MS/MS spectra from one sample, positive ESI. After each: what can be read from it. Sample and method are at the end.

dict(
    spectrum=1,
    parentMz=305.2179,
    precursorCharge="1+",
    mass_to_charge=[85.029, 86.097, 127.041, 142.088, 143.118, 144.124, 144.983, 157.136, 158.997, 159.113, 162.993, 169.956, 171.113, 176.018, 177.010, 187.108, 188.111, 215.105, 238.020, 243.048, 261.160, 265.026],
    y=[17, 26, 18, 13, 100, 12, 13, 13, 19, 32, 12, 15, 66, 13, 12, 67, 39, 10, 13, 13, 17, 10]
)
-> Fragments with one fitting formula: 86.097 C5H12N+, 85.029 C4H5O2+. No formula scored well. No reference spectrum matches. Elutes at 31 s.

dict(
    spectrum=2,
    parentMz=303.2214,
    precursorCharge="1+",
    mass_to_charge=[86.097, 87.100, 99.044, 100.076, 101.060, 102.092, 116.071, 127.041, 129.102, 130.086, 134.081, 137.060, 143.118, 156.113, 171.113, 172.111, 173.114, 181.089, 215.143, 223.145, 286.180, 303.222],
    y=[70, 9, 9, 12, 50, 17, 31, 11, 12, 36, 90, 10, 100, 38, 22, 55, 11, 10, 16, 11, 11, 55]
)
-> Fragments with one fitting formula: 99.044 C5H7O2+, 86.097 C5H12N+. No formula scored well. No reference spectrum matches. Elutes at 38 s.

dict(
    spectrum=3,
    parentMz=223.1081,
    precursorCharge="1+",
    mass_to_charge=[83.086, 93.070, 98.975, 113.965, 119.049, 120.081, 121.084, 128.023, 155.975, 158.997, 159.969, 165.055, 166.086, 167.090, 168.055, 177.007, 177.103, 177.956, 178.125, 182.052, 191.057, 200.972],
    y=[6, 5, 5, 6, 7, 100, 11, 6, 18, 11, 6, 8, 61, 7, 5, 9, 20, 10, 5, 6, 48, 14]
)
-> Likely Glycyl-phenylalanine, NCC(=O)NC(Cc1ccccc1)C(=O)O or a close isomer (C11H14N2O3, [M+H]+). Likely class: Carboxylic acids and derivatives. Elutes at 60 s.
Candidates for C11H14N2O3 [M+H]+, with the chance of each: Glycyl-phenylalanine, NCC(=O)NC(Cc1ccccc1)C(=O)O, p=0.84; none of these, p=0.16
Peak formulas, by exact mass: 83.086 C6H11+; 93.070 C7H9+; 119.049 C8H7O+; 120.081 C8H10N+; 165.055 C9H9O3+ loss of C2H6N2; 166.086 C9H12NO2+ loss of C2H3NO; 177.103 C10H13N2O+ loss of CH2O2; 191.057 C10H9NO3+•

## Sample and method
Species: Zea mays with Bacillus subtilis
Acquired on: Q-Exactive
Preparation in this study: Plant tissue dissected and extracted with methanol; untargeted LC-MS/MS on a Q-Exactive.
Extract: methanol
Treatment: Bacillus subtilis inoculation
Material: corn plant tissue
Dataset: Corn-Bacillus Interaction V
MassIVE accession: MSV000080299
